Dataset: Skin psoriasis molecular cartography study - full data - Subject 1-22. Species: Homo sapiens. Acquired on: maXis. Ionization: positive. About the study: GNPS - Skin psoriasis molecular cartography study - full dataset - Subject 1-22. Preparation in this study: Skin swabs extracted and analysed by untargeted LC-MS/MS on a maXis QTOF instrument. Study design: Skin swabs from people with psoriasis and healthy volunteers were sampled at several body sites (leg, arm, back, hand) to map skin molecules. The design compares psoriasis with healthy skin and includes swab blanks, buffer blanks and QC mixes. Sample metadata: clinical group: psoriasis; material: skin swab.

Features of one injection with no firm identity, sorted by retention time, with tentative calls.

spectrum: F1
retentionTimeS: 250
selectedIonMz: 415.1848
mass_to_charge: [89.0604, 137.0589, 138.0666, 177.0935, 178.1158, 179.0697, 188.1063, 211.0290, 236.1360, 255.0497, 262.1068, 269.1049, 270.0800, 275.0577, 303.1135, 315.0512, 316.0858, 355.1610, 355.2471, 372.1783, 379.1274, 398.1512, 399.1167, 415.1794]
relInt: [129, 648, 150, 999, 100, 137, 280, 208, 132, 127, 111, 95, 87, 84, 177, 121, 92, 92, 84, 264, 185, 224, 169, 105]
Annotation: Neutral losses: HNCO to 372.1783. Small ions: 89.0604 C4H9O2+.

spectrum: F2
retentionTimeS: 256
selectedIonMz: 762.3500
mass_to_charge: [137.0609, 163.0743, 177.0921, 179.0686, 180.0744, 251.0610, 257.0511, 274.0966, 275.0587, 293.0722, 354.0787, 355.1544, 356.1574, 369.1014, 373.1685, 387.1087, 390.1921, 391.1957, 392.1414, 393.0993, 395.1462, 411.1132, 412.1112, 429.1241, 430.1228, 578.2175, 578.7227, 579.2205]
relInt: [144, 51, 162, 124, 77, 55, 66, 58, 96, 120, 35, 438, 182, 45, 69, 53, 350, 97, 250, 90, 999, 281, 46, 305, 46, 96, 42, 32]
annotation: ["C8H9O2+", "C10H11O2+", "C11H13O2+", null, null, null, "C7H13O10+", null, null, "C7H17O12+", null, "C21H23O5+", null, "C13H21O12+", "C14H29O11+", "C20H19O8+", "C21H28NO6+", null, null, null, null, null, null, null, null, null, null, null]
Annotation: Tentatively Tetrahydrocurcumin, COc1cc(CCC(=O)CC(=O)CCc2ccc(O)c(OC)c2)ccc1O (C21H24O6, [2M+NH4]+). Likely class: Diarylheptanoids. Another ion of the same compound would help confirm this.

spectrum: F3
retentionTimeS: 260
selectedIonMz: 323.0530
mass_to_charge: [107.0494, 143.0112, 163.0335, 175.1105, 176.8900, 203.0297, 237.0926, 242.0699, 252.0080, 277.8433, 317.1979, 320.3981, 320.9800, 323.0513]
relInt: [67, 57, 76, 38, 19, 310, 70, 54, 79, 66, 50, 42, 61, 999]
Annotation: Ion formula probably C16H12NaO6+.

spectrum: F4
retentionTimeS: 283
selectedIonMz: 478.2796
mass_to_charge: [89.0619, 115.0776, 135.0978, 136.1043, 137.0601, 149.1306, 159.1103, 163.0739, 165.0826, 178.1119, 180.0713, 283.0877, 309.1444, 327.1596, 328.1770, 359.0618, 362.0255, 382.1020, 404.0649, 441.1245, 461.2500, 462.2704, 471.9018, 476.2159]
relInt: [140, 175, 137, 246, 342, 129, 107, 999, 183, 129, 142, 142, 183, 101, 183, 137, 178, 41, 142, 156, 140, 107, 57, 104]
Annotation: Ion formula probably C26H40NO7+. Much of the strong signal is not assigned to this ion.

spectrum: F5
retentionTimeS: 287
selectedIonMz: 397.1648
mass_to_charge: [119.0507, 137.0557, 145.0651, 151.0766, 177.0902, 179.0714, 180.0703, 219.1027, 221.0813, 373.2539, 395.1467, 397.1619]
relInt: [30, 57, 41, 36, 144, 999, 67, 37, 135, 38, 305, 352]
annotation: [null, null, "C10H9O+", null, "C11H13O2+", "C10H11O3+", null, null, "C12H13O4+ (C11H12O2 lost)", null, null, "precursor"]
Annotation: Ion formula probably C23H25O6+. Another ion of the same compound would help confirm this.

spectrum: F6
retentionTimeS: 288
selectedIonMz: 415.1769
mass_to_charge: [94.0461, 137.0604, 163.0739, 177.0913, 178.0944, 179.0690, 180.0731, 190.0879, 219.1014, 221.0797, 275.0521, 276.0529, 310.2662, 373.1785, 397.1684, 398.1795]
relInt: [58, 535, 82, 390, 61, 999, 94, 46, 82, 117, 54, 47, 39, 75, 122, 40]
annotation: [null, "C8H9O2+", null, "C11H13O2+", null, "C10H11O3+", null, null, "C13H15O3+ (C10H12O4 lost)", "C12H13O4+ (C11H14O3 lost)", null, null, null, null, null, null]
Annotation: C23H27O7+; most likely C23H26O7 as [M+H]+. No structure assigned.

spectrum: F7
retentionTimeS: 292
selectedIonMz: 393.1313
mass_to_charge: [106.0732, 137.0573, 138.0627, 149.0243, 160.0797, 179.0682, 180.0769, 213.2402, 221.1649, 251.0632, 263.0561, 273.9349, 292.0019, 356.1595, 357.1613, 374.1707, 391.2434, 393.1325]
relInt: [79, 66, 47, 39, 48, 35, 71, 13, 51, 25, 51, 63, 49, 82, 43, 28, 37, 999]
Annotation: Ion formula probably C21H22NaO6+. A better scan would help confirm this.

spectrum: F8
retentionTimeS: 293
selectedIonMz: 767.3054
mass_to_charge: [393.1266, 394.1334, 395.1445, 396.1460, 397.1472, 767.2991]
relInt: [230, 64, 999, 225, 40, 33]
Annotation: [2M+Na]+ of C21H24O6; probably Tetrahydrocurcumin, COc1cc(CCC(=O)CC(=O)CCc2ccc(O)c(OC)c2)ccc1O or a near isomer. Another ion of the same compound would help confirm this.

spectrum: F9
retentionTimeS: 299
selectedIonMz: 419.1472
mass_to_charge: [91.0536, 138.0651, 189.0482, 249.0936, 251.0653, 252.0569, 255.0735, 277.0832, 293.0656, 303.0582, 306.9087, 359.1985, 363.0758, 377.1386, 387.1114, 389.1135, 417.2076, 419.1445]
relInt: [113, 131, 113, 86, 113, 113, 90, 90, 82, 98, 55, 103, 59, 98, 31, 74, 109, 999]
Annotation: Ion formula probably C23H24NaO6+. Another ion of the same compound would help confirm this.

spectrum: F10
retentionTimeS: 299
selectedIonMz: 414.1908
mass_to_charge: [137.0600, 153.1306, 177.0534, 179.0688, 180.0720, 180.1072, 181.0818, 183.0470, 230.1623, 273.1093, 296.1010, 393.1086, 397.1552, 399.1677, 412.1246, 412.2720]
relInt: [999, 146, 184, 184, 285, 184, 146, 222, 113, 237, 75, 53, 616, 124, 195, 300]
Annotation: Ion formula probably C23H28NO6+.

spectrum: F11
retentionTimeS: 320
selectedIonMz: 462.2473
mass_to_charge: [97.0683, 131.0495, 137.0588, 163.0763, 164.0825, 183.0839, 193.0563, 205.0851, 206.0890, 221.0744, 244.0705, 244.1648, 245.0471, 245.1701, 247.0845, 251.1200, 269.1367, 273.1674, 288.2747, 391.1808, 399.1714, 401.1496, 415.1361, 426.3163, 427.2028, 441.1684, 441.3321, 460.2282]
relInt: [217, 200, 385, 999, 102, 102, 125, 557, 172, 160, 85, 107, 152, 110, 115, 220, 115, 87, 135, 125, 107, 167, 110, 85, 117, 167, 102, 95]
annotation: [null, "C9H7O+", "C8H9O2+", "C10H11O2+", null, null, null, "C12H13O3+", null, null, null, null, null, null, "C13H13NO4+•", null, "C14H21O5+ (C11H15NO2 lost)", null, null, null, null, null, null, null, null, null, null, null]
Annotation: Ion formula probably C25H36NO7+.

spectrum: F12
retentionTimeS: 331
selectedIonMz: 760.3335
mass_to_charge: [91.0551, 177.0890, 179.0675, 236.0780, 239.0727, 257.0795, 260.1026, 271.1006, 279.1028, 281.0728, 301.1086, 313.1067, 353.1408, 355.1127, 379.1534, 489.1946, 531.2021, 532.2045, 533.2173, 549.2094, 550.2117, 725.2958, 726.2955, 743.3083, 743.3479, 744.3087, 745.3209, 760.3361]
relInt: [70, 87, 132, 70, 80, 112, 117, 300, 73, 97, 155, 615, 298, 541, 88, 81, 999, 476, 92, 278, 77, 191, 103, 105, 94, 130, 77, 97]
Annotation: Neutral losses: NH3 to 743.3083, H2O + NH3 to 725.2958. Small ions: 91.0551 C7H7+.

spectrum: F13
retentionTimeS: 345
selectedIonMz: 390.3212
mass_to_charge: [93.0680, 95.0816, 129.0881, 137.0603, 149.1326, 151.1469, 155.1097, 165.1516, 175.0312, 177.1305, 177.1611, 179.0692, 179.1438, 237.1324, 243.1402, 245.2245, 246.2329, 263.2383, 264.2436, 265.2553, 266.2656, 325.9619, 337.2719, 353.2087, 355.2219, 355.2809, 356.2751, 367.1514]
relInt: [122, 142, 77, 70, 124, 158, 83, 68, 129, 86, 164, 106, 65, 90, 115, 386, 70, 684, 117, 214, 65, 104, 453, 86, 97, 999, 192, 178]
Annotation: Ion formula probably C21H44NO5+. A better scan would help confirm this.

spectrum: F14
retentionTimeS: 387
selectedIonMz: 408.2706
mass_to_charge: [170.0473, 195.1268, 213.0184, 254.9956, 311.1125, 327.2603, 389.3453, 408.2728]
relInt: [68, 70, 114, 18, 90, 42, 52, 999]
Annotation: Ion formula C21H39NNaO5+; adduct and structure open. Another ion of the same compound would help confirm this.

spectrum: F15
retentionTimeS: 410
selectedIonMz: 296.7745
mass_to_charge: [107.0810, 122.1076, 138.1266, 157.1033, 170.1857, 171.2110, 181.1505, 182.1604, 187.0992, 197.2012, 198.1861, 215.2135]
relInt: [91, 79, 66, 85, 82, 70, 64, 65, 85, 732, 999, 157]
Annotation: No annotation.
